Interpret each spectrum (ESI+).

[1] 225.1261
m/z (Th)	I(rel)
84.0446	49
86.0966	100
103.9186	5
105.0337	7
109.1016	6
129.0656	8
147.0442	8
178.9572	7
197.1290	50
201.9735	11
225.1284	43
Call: Small ions: 109.1016 C8H13+, 86.0966 C5H12N+. Possible markers: 86.0966 (leucine or isoleucine immonium). No formula scored well. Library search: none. Observed at 1.3 min.

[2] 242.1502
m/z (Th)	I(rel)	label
84.0446	28	C4H6NO+ (loss of C7H14N2O2)
86.0966	79	C5H12N+ (loss of C6H8N2O3)
129.0663	11	C5H9N2O2+ (loss of C6H11NO)
141.0658	10	C6H9N2O2+ (loss of C5H11NO)
197.1286	95	C10H17N2O2+ (loss of CH3NO)
225.1237	100	C11H17N2O3+ (loss of NH3)
Call: [M+H]+ of C11H19N3O3; a weak lead is CC(C)CC1NC(=O)C(CCC(N)=O)NC1=O or something close to it. Likely class: Carboxylic acids and derivatives. Observed at 1.3 min.
Structure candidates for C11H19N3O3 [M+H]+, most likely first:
0.64 CC(C)CC1NC(=O)C(CCC(N)=O)NC1=O
0.03 3-(5-butan-2-yl-3,6-dioxopiperazin-2-yl)propanamide, CCC(C)C1NC(=O)C(CCC(N)=O)NC1=O (in silico)
0.33 other

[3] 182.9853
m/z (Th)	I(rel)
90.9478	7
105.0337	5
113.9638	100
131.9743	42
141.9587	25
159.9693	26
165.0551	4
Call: Reads as inorganic or metal-containing ion. Observed at 1.3 min.

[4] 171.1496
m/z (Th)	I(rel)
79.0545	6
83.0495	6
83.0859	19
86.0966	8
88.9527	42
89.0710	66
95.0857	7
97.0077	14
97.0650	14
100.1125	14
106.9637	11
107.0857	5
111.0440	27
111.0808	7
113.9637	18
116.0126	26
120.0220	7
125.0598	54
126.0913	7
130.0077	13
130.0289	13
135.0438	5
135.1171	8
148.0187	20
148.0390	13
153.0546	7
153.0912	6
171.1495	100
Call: C9H19N2O+; most likely C9H18N2O as [M+H]+. No structure assigned. Much of the strong signal is not assigned to this ion. Observed at 1.4 min.

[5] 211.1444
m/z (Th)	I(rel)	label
81.0700	6	C6H9+ (loss of C5H10N2O2)
84.9600	9
86.0964	7	C5H12N+ (loss of C6H7NO2)
86.9133	5
92.0512	5
95.0858	7	C7H11+ (loss of C4H8N2O2)
105.0336	65	C7H5O+ (loss of C4H14N2O)
105.0702	7	C8H9+ (loss of C3H10N2O2)
109.1007	7	C8H13+ (loss of C3H6N2O2)
137.0609	6	C8H9O2+ (loss of C3H10N2)
148.0757	84	C9H10NO+ (loss of C2H9NO)
149.0427	8
149.0599	34
166.0865	100	C9H12NO2+ (loss of C2H7N)
175.1486	8
193.1581	6
211.1447	37	C11H19N2O2+ (precursor)
Call: C11H19N2O2+; most likely C11H18N2O2 as [M+H]+. No structure assigned. Observed at 1.4 min.
Structure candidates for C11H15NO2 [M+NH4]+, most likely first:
0.14 ethyl 2-cyano-2-cyclohexylideneacetate, CCOC(=O)C(C#N)=C1CCCCC1
0.86 other

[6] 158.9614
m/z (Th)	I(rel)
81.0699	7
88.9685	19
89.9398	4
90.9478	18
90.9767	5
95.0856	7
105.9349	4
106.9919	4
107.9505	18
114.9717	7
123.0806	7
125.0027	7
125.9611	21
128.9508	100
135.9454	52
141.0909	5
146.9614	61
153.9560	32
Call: Reads as inorganic or metal-containing ion. Observed at 1.4 min.

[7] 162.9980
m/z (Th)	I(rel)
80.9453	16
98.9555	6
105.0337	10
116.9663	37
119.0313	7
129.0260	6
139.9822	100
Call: Reads as inorganic or metal-containing ion. Observed at 1.4 min.

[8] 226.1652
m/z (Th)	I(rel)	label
89.0598	49	C4H9O2+ (loss of C5H15NO3)
103.0755	100	C5H11O2+ from *CCOCCOC
133.0859	30	C6H13O3+ (loss of C3H11NO2)
147.1016	11	C7H15O3+ from *CCOCCOCCOC
184.9693	19
209.1385	66	C9H21O5+ (loss of NH3)
Call: Likely COCCOCCOCCOCCO (C9H20O5, [M+NH4]+). Likely class: Organooxygen compounds. Observed at 1.4 min.
Structure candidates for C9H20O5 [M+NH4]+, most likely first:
0.80 COCCOCCOCCOCCO
0.20 other

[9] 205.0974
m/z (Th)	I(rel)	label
91.0543	5	C7H7+ (loss of C4H6N2O2)
114.0426	6
120.0809	100	C8H10N+ (loss of C3H3NO2)
131.0492	9	C9H7O+ (loss of C2H6N2O)
132.0809	19	C9H10N+ (loss of C2H3NO2)
148.0759	6	C9H10NO+ (loss of C2H3NO)
160.0757	7	C10H10NO+ (loss of CH3NO)
177.1024	20	C10H13N2O+ (loss of CO)
205.0976	28	C11H13N2O2+ (precursor)
Call: [M+H]+ of C11H12N2O2; a weak lead is O=C1CNC(=O)C(Cc2ccccc2)N1 or something close to it. Observed at 1.5 min.
Structure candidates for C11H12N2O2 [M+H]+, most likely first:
0.58 O=C1CNC(=O)C(Cc2ccccc2)N1
0.42 other

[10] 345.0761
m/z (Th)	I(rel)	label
85.0286	7
154.0500	22
299.0697	6	C20H11O3+ (loss of CH2O2)
317.0809	100	C20H13O4+ (loss of CO)
335.0913	59
345.0758	26	C21H13O5+ (precursor)
Call: Tentative composition C21H13O5+. Observed at 1.5 min.

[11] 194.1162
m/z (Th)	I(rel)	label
107.0494	3	C7H7O+ (loss of C4H9NO)
135.0441	48	C8H7O2+ (loss of C3H9N)
135.0917	12
149.1075	13
170.9727	2
177.1024	16
194.1173	100	C11H16NO2+ (precursor)
Call: Ion formula C11H16NO2+; adduct and structure open. This scan alone may not settle the call. Observed at 1.5 min.

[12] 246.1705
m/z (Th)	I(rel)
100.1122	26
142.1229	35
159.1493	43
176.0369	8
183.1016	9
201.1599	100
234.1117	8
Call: Ion formula C12H24NO4+; adduct and structure open. This scan alone may not settle the call. Much of the strong signal is not assigned to this ion. Observed at 1.6 min.

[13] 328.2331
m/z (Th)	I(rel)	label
89.0599	70	C4H9O2+
133.0860	54	C6H13O3+ (loss of C8H21NO4)
177.1121	22	C8H17O4+ (loss of C6H17NO3)
195.1231	5	C8H19O5+ (loss of C6H15NO2)
239.1497	5	C10H23O6+ (loss of C4H11NO)
283.1748	100	C12H27O7+ (loss of C2H7N)
328.2330	8	C14H34NO7+ (precursor)
Call: Tentatively CCOCCOCCOCCOCCOCCOCCO (C14H30O7, [M+NH4]+). Observed at 1.6 min.
Structure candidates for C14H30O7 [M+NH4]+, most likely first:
0.63 CCOCCOCCOCCOCCOCCOCCO
0.37 other

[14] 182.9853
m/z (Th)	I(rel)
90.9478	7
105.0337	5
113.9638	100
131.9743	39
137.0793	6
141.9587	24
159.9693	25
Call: Reads as inorganic or metal-containing ion. This scan alone may not settle the call. Observed at 1.7 min.

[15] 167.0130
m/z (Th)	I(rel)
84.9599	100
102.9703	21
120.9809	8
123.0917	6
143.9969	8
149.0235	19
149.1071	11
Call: Reads as inorganic or metal-containing ion. Observed at 1.7 min.

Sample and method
Organism or sample type: Amycolatopsis
Mass spectrometer: Q-Exactive
Study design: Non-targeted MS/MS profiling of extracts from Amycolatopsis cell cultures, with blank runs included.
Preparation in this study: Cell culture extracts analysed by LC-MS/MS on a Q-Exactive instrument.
Material: cell culture extract
Method: Q-Exactive LC-MS/MS
Study: Amycolatopsis Extracts
Tags: Amycolatopsis, LC-MS/MS, extracts
MassIVE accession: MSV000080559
